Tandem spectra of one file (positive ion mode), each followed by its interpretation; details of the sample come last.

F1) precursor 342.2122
103.039 100% (C4H7O3+), 89.060 63% (C4H9O2+), 297.154 60% (C12H25O8+), 133.086 38%, 87.044 26% (C4H7O2+), 131.070 23% (C6H11O3+), 204.933 18%, 177.112 18% (C8H17O4+), 147.065 13% (C6H11O4+), 251.149 12% (C11H23O6+), 175.097 12% (C8H15O4+), 319.000 11%, 269.159 10% (C11H25O7+), 279.143 10% (C12H23O7+), 163.096 9% (C7H15O4+), 191.091 8%, 337.011 8%, 103.075 8% (C5H11O2+), 222.944 8%, 186.923 6%, 342.211 6% (C14H32NO8+ (precursor)), 144.080 6%, 301.125 5%, 235.032 5%, 59.050 5% (C3H7O+), 239.086 4%, 340.096 4%, 245.001 4%
Call: [M+NH4]+ of C14H28O8; a weak lead is CCOC(=O)COCCOCCOCCOCCOCCO or something close to it. (p = 0.51). Elutes at 1.7 min.
Possible structures for C14H28O8 [M+NH4]+ (probability): CCOC(=O)COCCOCCOCCOCCOCCO 42%; other 58%

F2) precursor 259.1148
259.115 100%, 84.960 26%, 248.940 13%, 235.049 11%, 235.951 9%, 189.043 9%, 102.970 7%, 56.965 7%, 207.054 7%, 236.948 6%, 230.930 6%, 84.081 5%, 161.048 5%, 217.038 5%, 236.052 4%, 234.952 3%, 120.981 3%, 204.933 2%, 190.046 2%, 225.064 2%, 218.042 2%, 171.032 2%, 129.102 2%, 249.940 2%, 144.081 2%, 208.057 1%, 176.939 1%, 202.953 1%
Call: Reads as inorganic or metal-containing ion. This scan alone may not settle the call. (p = 0.78). Elutes at 1.7 min.

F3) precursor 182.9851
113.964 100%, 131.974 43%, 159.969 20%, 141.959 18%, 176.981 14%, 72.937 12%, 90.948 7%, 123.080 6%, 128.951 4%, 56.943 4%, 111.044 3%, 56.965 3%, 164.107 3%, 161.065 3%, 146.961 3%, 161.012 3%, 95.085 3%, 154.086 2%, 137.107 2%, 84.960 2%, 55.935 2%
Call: Reads as inorganic or metal-containing ion. (p = 0.80). Elutes at 1.7 min.

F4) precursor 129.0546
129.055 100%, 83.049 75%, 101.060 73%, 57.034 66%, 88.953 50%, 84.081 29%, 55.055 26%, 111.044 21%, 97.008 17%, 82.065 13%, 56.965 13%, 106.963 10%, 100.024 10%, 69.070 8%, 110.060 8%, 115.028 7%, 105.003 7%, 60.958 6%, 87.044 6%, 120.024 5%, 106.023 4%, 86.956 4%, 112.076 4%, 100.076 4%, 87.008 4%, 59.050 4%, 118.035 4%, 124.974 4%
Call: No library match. Formula: undetermined. Neutral losses: H2O to 111.044, CO to 101.060, CH2O2 to 83.049, C2H2O3 to 55.055. Fragments with one fitting formula: 111.044 C6H7O2+, 101.060 C5H9O2+, 87.044 C4H7O2+, 87.008 C3H3O3+, 83.049 C5H7O+, 69.070 C5H9+, 59.050 C3H7O+, 57.034 C3H5O+, 55.055 C4H7+. Elutes at 1.7 min.

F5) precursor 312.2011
103.039 100% (C4H7O3+), 89.060 75% (C4H9O2+), 177.050 74%, 288.928 68%, 101.060 61% (C5H9O2+), 133.086 51%, 239.149 42% (C10H23O6+), 87.044 41% (C4H7O2+), 73.029 40% (C3H5O2+), 253.031 31%, 271.042 24%, 260.932 21%, 59.050 19% (C3H7O+), 294.917 18%, 83.049 17% (C5H7O+), 145.049 17% (C6H9O4+), 84.960 16%, 267.142 16%, 69.070 16% (C5H9+), 312.198 16%, 104.042 16%, 103.075 14% (C5H11O2+), 306.938 9%, 163.096 9% (C7H15O4+), 248.899 9%, 270.916 8%, 200.052 7%, 266.911 7%
Call: Likely formula C13H26O7 ([M+NH4]+, ion C13H30NO7+). This scan alone may not settle the call. (p = 0.91). Elutes at 1.7 min.
Possible structures for C13H26O7 [M+NH4]+ (probability): CC(=O)COCCOCCOCCOCCOCCO 21%; other 79%

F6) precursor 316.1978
87.044 100% (C4H7O2+), 175.096 21% (C8H15O4+), 116.071 17% (C5H10NO2+), 259.115 15%, 72.081 11% (C4H10N+), 102.091 11% (C5H12NO+), 173.129 10% (C8H17N2O2+), 171.149 9% (C9H19N2O+), 116.107 8% (C6H14NO+), 86.096 8% (C5H12N+), 216.123 6% (C10H18NO4+), 123.117 6% (C9H15+), 131.070 6% (C6H11O3+), 263.148 5%, 89.060 5% (C4H9O2+), 149.060 3%, 199.144 3%, 70.065 3%, 144.081 2%
Call: Ion formula probably C13H26N5O4+. This spectrum alone may not be enough to confirm it. (p = 0.73). Elutes at 1.8 min.

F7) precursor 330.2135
87.044 100% (C4H7O2+), 175.096 24% (C8H15O4+), 116.071 19% (C5H10NO2+), 187.144 19% (C9H19N2O2+), 89.060 15%, 131.070 10% (C6H11O3+), 133.086 6%, 70.065 5% (C4H8N+), 263.149 4%, 86.096 4%, 177.050 4%, 163.097 4%, 215.139 3%, 59.050 3%, 88.047 3%, 73.029 3%, 157.086 3%, 101.071 2%, 103.075 2%, 207.123 2%, 239.148 2%, 177.112 2%
Call: Ion formula probably C14H28N5O4+. This spectrum alone may not be enough to confirm it. (p = 0.67). Elutes at 1.8 min.

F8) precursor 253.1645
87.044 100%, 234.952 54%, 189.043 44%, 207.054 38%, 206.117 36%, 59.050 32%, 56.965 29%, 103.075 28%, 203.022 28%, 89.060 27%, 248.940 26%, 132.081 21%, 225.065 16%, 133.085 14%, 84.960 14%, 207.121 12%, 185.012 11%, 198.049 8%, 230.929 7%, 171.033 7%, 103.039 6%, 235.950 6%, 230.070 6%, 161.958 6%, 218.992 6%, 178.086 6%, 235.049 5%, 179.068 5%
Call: [M+H]+ of C11H24O6; a weak lead is 2,5,8,11,14-Pentaoxahexadecan-16-ol, COCCOCCOCCOCCOCCO or something close to it. Some main peaks are unassigned, so the spectrum may be mixed. Elutes at 1.8 min.

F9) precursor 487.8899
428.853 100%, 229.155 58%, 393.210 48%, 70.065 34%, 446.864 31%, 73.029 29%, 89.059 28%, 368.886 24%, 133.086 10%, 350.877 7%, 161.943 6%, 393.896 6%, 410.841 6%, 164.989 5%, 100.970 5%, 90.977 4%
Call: Reads as inorganic or metal-containing ion. This scan alone may not settle the call. (p = 0.78). Elutes at 1.8 min.

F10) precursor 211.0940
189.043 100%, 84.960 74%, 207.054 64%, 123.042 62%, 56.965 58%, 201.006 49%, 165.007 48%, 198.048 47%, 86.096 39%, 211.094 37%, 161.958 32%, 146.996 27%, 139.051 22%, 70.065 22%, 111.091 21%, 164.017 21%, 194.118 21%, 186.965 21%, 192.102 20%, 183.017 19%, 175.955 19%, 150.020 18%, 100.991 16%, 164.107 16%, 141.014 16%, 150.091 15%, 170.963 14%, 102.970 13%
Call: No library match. Formula: undetermined. Fragments with one fitting formula: 70.065 C4H8N+. Elutes at 1.8 min.

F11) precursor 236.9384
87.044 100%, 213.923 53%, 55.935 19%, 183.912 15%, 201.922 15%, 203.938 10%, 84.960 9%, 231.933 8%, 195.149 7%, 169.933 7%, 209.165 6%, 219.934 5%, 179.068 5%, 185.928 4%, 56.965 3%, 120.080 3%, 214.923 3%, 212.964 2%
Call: Reads as inorganic or metal-containing ion. (p = 0.80). Elutes at 1.8 min.

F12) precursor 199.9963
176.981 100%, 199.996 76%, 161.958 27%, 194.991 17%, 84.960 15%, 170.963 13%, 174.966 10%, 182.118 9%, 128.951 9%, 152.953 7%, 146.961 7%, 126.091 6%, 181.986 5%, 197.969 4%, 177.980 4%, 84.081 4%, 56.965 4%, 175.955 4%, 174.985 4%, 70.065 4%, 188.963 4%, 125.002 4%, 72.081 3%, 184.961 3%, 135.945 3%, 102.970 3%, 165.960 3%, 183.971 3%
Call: Reads as inorganic or metal-containing ion. (p = 0.80). Elutes at 1.8 min.

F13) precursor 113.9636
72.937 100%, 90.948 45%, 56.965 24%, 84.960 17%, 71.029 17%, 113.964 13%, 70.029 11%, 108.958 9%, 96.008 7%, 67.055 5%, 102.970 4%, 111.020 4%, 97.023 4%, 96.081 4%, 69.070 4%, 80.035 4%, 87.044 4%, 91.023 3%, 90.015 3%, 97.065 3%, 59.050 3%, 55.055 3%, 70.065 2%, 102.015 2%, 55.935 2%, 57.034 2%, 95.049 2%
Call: Likely iron adduct ion: FeC2H4NO+. (p = 0.97). Elutes at 1.9 min.

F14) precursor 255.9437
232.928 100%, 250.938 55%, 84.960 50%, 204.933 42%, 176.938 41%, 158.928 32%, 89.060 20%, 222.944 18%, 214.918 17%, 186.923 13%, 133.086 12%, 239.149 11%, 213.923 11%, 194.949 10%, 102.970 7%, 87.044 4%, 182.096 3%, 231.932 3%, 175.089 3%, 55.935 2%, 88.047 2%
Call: Reads as inorganic or metal-containing ion. (p = 0.80). Elutes at 1.9 min.

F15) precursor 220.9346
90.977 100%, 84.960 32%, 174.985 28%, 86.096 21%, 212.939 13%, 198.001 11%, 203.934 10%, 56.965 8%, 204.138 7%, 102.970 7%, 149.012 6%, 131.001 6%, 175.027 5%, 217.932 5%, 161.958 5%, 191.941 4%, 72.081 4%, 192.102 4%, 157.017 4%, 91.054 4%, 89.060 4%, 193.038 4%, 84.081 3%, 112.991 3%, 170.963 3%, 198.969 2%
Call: Reads as inorganic or metal-containing ion. (p = 0.80). Elutes at 1.9 min.

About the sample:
Source: Homo sapiens
Acquired on: Q Exactive
Study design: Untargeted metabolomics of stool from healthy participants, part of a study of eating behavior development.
Extract: ethanol-water (9:1)
Material: stool
Clinical group: healthy
Method: C18 RP-UHPLC, Q Exactive, positive mode
Dataset: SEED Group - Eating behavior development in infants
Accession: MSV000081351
